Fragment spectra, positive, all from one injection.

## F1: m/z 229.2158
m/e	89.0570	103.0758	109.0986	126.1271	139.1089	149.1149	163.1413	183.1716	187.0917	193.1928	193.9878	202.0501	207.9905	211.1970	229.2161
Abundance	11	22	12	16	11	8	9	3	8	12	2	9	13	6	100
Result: Composition C14H29O2+; not identified further. A better scan would help confirm this. Elutes at 7.0 min.

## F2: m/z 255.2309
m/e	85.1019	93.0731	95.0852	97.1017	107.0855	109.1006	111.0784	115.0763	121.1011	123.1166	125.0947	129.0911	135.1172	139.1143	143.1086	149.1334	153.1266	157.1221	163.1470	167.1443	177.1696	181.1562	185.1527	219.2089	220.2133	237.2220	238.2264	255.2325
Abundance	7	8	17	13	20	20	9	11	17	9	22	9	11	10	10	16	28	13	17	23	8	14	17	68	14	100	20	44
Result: Composition C16H31O2+; not identified further. A better scan would help confirm this. Elutes at 7.2 min.
Peak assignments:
255.2325 C16H31O2+ (precursor)
237.2220 C16H29O+
219.2089 C16H27+
185.1527 C11H21O2+
167.1443 C11H19O+
157.1221 C9H17O2+
153.1266 C10H17O+
143.1086 C8H15O2+
135.1172 C10H15+
129.0911 C7H13O2+
125.0947 C8H13O+
123.1166 C9H15+
121.1011 C9H13+
115.0763 C6H11O2+
109.1006 C8H13+
107.0855 C8H11+
97.1017 C7H13+
95.0852 C7H11+
85.1019 C6H13+
Ranked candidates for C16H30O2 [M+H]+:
5-hexadecanolide, CCCCCCCCCCCC1CCCC(=O)O1, p=0.13
other, p=0.87

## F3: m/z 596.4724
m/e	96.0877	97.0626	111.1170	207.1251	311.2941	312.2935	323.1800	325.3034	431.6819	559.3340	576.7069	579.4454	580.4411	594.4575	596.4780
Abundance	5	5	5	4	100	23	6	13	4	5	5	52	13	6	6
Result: Ion formula probably C31H66NO9+. Elutes at 7.8 min.
Peak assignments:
596.4780 C31H66NO9+ (precursor)
580.4411 C30H62NO9+
579.4454 C31H63O9+
312.2935 C19H38NO2+
311.2941 C20H39O2+
111.1170 C8H15+

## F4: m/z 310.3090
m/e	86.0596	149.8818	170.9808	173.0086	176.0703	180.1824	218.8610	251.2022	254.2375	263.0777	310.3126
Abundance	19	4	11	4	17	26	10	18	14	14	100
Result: Ion formula probably C20H40NO+. A better scan would help confirm this. Elutes at 7.8 min.

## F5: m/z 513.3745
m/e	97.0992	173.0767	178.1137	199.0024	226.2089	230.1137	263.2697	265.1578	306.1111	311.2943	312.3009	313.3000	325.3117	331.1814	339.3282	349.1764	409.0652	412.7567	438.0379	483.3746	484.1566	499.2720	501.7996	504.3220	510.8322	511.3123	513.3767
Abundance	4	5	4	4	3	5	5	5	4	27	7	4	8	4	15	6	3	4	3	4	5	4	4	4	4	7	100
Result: Composition C27H54NaO7+; not identified further. Another ion of the same compound would help confirm this. Elutes at 7.9 min.

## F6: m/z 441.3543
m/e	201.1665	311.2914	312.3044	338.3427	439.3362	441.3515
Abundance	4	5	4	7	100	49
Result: Ion formula probably C24H50NaO5+. Another ion of the same compound would help confirm this. Elutes at 8.0 min.

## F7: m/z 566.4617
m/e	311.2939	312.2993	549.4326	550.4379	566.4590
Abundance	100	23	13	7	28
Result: Likely CCCCCCCCCCCCCCCCCC(=O)OCCOCCOCCOCCOCCOCCO or a close isomer (C30H60O8, [M+NH4]+). Likely class: Fatty Acyls. Elutes at 8.1 min.
Peak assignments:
566.4590 C30H64NO8+ (precursor)
550.4379 C29H60NO8+
549.4326 C30H61O8+
311.2939 C20H39O2+
Ranked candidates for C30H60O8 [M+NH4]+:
CCCCCCCCCCCCCCCCCC(=O)OCCOCCOCCOCCOCCOCCO, p=0.70
other, p=0.30

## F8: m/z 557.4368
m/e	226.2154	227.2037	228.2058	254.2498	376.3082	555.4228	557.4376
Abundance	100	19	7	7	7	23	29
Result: Ion formula probably C30H62NaO7+. Another ion of the same compound would help confirm this. Some main peaks are unassigned, so the spectrum may be mixed. Elutes at 8.5 min.

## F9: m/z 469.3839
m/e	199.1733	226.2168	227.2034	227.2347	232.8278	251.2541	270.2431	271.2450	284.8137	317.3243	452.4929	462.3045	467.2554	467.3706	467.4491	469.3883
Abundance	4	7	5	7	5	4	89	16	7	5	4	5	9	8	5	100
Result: Ion formula probably C26H54NaO5+. Another ion of the same compound would help confirm this. Elutes at 8.6 min.

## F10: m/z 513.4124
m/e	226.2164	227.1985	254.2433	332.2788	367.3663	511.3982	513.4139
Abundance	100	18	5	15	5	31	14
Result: Composition C28H58NaO6+; not identified further. Another ion of the same compound would help confirm this. Some main peaks are unassigned, so the spectrum may be mixed. Elutes at 8.6 min.

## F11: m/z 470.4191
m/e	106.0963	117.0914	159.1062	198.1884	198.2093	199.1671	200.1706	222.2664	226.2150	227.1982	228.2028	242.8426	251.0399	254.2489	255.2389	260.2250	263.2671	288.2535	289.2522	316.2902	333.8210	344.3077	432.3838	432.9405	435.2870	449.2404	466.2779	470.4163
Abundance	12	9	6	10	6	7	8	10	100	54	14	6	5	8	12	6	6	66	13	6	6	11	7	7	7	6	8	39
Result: Ion formula probably C28H56NO4+. Elutes at 8.7 min.
Peak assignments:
470.4163 C28H56NO4+ (precursor)
288.2535 C16H34NO3+
260.2250 C14H30NO3+
254.2489 C16H32NO+
227.1982 C14H27O2+
226.2150 C14H28NO+
199.1671 C12H23O2+
117.0914 C6H13O2+

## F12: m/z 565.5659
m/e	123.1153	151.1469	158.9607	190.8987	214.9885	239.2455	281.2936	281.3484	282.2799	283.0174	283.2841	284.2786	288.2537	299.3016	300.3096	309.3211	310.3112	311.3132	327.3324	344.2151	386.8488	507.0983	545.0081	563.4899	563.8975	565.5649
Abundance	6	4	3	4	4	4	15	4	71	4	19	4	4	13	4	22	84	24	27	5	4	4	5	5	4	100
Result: Likely N-[2-(hexadecanoylamino)ethyl]octadecanamide, CCCCCCCCCCCCCCCCCC(=O)NCCNC(=O)CCCCCCCCCCCCCCC or a close isomer (C36H72N2O2, [M+H]+). Likely class: Fatty Acyls. A better scan would help confirm this. Elutes at 8.7 min.
Peak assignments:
565.5649 C36H73N2O2+ (precursor)
310.3112 C20H40NO+
282.2799 C18H36NO+
281.2936 C18H37N2+
239.2455 C15H31N2+
151.1469 C11H19+
123.1153 C9H15+
Ranked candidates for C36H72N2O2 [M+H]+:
N-[2-(hexadecanoylamino)ethyl]octadecanamide, CCCCCCCCCCCCCCCCCC(=O)NCCNC(=O)CCCCCCCCCCCCCCC, p=0.74
other, p=0.26

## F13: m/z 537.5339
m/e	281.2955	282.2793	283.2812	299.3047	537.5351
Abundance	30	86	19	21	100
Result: Tentatively N-[2-(hexadecanoylamino)ethyl]hexadecanamide, CCCCCCCCCCCCCCCC(=O)NCCNC(=O)CCCCCCCCCCCCCCC or a related isomer (C34H68N2O2, [M+H]+). Elutes at 8.9 min.
Peak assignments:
537.5351 C34H69N2O2+ (precursor)
299.3047 C18H39N2O+
282.2793 C18H36NO+
281.2955 C18H37N2+
Ranked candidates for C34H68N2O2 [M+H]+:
N-[2-(hexadecanoylamino)ethyl]hexadecanamide, CCCCCCCCCCCCCCCC(=O)NCCNC(=O)CCCCCCCCCCCCCCC, p=0.68
other, p=0.32

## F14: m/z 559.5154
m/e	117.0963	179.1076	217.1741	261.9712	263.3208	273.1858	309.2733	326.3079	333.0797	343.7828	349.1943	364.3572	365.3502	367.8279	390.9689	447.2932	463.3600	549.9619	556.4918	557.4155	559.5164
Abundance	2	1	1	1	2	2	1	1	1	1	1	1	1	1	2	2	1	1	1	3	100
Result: Composition C34H68N2NaO2+; not identified further. Another ion of the same compound would help confirm this. Elutes at 8.9 min.

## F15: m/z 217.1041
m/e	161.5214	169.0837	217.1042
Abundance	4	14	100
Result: Reads as inorganic or metal-containing ion. A better scan would help confirm this. Elutes at 9.0 min.

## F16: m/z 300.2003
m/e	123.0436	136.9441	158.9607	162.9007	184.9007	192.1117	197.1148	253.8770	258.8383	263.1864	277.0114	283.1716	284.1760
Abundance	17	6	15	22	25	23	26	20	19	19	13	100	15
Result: Ion formula probably C12H30NO7+. A better scan would help confirm this. Elutes at 9.3 min.

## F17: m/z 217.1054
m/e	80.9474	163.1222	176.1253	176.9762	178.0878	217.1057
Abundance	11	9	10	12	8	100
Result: Reads as inorganic or metal-containing ion. A better scan would help confirm this. Elutes at 9.3 min.

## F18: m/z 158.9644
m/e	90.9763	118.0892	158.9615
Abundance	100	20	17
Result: Probably not a sample metabolite as such: salt cluster ion, C2H2O4Na3+. A better scan would help confirm this. Elutes at 9.4 min.

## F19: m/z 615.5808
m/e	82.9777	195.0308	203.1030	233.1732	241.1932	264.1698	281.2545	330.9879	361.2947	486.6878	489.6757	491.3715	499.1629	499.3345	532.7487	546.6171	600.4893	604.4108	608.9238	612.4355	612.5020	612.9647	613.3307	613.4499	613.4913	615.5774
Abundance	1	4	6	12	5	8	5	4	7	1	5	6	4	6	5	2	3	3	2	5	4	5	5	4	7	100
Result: Ion formula probably C38H76N2NaO2+. Another ion of the same compound would help confirm this. Elutes at 9.6 min.

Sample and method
Sample origin: Homo sapiens
MS platform: maXis
Preparation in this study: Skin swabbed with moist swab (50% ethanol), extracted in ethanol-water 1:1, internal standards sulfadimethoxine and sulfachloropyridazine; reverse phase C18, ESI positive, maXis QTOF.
Clinical group: healthy
Material: facial skin swab
Method: C18 reverse phase, ESI positive, maXis
Extract: ethanol-water 1:1
Data set: Shiseido skin samples
